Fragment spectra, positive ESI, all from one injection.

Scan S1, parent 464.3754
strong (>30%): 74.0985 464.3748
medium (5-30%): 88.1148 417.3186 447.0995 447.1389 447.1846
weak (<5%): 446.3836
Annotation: Tentative composition C28H50NO4+. A better scan would help confirm this. Retention time: 8.0 min.

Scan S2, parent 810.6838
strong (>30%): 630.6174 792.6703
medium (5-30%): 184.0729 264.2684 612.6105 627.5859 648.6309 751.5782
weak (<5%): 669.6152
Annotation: Tentatively the lipid HexCer 42:2;O2 (C48H91NO8, [M+H]+). Retention time: 7.9 min.
Fragment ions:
  264.2684 C18H34N+
  612.6105 C42H78NO+
  630.6174 C42H80NO2+
  648.6309 C42H82NO3+
  669.6152 C45H81O3+
  792.6703 C48H90NO7+ loss of H2O

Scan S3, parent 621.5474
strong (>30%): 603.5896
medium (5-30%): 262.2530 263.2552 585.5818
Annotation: Tentative composition C39H73O5+. Some main peaks are unassigned, so the spectrum may be mixed. Retention time: 8.1 min.

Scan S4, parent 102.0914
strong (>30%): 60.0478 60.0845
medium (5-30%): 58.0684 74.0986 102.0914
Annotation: Tentative composition C5H12NO+. Retention time: 8.7 min.

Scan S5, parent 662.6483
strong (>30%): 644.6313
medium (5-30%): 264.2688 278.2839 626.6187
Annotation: Tentatively the lipid Cer 43:2;O2 (C43H83NO3, [M+H]+). Retention time: 8.6 min.
Fragment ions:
  264.2688 C18H34N+
  278.2839 C19H36N+
  644.6313 C43H82NO2+ loss of H2O

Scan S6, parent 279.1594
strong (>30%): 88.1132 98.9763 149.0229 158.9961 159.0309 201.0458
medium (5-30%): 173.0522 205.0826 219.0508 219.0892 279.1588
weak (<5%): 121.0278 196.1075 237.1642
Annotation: Probably not a sample metabolite as such: calcium adduct ion, CaC10H27N2O4+. Retention time: 8.0 min.

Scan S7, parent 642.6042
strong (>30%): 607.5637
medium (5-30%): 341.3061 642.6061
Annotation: Tentative composition C39H80NO5+. Retention time: 8.8 min.
Fragment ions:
  341.3061 C21H41O3+
  607.5637 C39H75O4+ loss of H2O + NH3
  642.6061 C39H80NO5+ precursor

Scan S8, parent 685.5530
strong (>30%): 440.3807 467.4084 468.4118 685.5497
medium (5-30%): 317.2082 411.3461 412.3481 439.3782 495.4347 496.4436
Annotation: The ion is C45H74NaO3+. This ion alone may not settle the call. Retention time: 9.1 min.

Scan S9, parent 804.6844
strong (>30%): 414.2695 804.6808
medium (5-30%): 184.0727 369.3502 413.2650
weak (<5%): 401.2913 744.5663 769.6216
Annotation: Tentative composition C46H95NO7P+. Likely class: Glycerophospholipids. A better scan would help confirm this. Retention time: 8.5 min.
Fragment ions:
  184.0727 C5H15NO4P+
  369.3502 C27H45+
  413.2650 C19H42O7P+
  804.6808 C46H95NO7P+ precursor

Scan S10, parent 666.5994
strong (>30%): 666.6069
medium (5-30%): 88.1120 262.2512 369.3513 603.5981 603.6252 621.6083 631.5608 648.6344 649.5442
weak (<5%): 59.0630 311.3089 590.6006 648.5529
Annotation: Neutral losses: H2O + NH3 to 631.5608. By mass alone: 88.1120 C5H14N+. Retention time: 8.1 min.

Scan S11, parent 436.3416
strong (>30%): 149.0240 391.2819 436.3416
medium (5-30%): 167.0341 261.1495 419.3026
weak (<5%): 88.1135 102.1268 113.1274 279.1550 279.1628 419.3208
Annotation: The ion is C26H46NO4+. A better scan would help confirm this. Retention time: 7.9 min.

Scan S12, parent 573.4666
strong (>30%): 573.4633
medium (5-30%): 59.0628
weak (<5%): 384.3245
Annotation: Tentative composition C35H66KO3+. This ion alone may not settle the call. Retention time: 7.9 min.

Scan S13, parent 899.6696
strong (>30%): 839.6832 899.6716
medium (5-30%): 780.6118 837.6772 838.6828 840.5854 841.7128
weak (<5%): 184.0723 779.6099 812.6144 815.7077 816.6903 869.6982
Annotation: Tentative composition C52H94NNaO7P+. The selected precursor is its M+1 isotope peak. Retention time: 8.1 min.

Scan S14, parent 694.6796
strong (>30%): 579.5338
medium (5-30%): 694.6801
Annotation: Reads as inorganic or metal-containing ion. Retention time: 8.7 min.

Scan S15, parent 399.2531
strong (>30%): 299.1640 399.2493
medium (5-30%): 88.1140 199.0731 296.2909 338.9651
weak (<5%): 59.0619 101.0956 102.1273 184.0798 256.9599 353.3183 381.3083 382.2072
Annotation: Likely Tri(butoxyethyl)phosphate, CCCCOCCOP(=O)(OCCOCCCC)OCCOCCCC (C18H39O7P, [M+H]+). Retention time: 8.1 min.

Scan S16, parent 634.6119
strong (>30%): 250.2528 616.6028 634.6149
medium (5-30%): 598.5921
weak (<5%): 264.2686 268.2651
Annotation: Likely formula C41H79NO3 ([M+H]+, ion C41H80NO3+). Likely class: Sphingolipids. Retention time: 8.2 min.
Fragment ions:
  250.2528 C17H32N+
  268.2651 C17H34NO+
  598.5921 C41H76NO+ loss of 2 H2O
  616.6028 C41H78NO2+ loss of H2O
  634.6149 C41H80NO3+ precursor

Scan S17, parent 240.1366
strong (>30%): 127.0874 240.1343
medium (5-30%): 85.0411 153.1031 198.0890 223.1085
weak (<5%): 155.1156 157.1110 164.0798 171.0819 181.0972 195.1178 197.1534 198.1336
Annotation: Neutral losses: C3H6 to 198.0890. By mass alone: 153.1031 C8H13N2O+, 127.0874 C6H11N2O+. Retention time: 8.0 min.

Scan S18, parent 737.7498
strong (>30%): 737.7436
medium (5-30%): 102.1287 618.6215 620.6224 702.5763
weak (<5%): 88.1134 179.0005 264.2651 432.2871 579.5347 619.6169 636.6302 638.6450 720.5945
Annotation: By mass alone: 102.1287 C6H16N+. Ranked ion formulas (unconfirmed): C47H97N2O3+ (score 0.25, explains 38%). Retention time: 8.6 min.

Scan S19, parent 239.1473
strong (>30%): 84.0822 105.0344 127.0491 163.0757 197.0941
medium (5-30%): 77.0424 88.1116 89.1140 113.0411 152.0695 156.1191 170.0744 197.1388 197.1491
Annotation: By mass alone: 88.1116 C5H14N+. Retention time: 8.0 min.

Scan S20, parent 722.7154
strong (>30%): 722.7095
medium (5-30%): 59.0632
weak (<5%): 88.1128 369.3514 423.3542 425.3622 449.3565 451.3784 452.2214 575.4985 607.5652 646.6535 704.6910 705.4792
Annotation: By mass alone: 88.1128 C5H14N+. Retention time: 9.1 min.

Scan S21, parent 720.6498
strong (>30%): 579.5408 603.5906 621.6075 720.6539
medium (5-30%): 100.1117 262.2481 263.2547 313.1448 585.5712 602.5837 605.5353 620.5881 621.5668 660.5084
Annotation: Tentative composition C45H86NO5+. Retention time: 8.1 min.
Possible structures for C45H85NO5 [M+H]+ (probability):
  0.25 CCCCCCCCC=CCCCCCCCC(=O)OCC(COCCN(CC)CC)OC(=O)CCCCCCCC=CCCCCCCCC
  0.75 something else
Fragment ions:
  100.1117 C6H14N+
  603.5906 C44H75+
  720.6539 C45H86NO5+ precursor

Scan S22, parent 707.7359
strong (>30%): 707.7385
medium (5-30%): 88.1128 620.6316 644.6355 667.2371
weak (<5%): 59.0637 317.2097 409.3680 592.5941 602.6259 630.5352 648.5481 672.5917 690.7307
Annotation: By mass alone: 88.1128 C5H14N+. Ranked ion formulas (unconfirmed): C46H95N2O2+ (score 0.15, explains 34%). Retention time: 8.8 min.

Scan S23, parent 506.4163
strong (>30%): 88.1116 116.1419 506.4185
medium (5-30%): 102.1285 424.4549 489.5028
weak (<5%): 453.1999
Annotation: By mass alone: 102.1285 C6H16N+, 88.1116 C5H14N+. Retention time: 8.5 min.

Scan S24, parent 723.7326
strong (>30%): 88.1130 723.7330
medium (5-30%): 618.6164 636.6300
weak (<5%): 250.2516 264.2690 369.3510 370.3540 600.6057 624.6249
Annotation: By mass alone: 88.1130 C5H14N+. Ranked ion formulas (unconfirmed): C46H95N2O3+ (score 0.43, explains 64%). Retention time: 8.7 min.

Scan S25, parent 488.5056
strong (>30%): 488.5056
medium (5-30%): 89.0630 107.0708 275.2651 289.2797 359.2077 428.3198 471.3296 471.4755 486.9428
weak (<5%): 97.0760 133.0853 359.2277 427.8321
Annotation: Tentative composition C30H66NO3+. Retention time: 8.1 min.

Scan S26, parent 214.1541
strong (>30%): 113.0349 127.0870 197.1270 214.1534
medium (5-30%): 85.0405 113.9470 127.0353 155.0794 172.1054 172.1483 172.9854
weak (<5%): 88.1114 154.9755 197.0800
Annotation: Neutral losses: NH3 to 197.1270. By mass alone: 127.0870 C6H11N2O+, 88.1114 C5H14N+, 85.0405 C3H5N2O+. Retention time: 8.0 min.

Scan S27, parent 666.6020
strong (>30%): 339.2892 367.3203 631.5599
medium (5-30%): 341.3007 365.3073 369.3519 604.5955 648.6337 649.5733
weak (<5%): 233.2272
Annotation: Tentative composition C41H80NO5+. A better scan would help confirm this. Retention time: 8.5 min.

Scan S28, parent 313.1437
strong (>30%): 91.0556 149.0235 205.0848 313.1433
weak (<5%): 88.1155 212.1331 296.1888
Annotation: The ion is C19H21O4+. A better scan would help confirm this. Retention time: 7.9 min.

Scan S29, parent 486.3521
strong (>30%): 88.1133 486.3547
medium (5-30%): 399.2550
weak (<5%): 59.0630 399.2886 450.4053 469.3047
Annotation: Tentative composition C28H49NNaO4+. This ion alone may not settle the call. Retention time: 8.3 min.

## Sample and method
Organism: Homo sapiens
Clinical group: scleroderma with PAH
Material: plasma
Treatment: peak exercise
Method: reversed-phase LC-MS, positive mode, QTOF
Study: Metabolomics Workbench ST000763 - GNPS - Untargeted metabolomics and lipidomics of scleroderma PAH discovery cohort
